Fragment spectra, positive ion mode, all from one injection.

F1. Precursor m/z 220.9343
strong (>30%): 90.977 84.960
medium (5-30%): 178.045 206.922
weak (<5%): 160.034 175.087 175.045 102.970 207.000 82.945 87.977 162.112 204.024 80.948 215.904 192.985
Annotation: Reads as inorganic or metal-containing ion. (p = 0.80). RT = 18 s

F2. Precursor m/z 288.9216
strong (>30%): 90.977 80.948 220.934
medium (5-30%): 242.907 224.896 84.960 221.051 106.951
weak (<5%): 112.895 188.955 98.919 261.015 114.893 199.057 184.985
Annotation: Reads as inorganic or metal-containing ion. (p = 0.80). RT = 18 s

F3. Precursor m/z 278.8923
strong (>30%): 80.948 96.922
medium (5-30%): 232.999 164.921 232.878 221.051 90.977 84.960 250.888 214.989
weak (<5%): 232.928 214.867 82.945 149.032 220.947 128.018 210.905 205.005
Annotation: Reads as inorganic or metal-containing ion. (p = 0.65). RT = 19 s

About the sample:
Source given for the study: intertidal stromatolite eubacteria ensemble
Mass spectrometer: Q Exactive
Preparation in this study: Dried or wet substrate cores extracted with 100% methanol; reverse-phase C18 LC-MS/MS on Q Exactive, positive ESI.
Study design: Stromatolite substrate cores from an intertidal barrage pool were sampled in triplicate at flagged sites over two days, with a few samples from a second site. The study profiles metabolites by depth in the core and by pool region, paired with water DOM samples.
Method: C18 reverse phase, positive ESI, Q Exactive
Time: day 2
Setting: Middle of pool
Extract: methanol (100%)
Core depth: top
Material: stromatolite substrate core
Dataset: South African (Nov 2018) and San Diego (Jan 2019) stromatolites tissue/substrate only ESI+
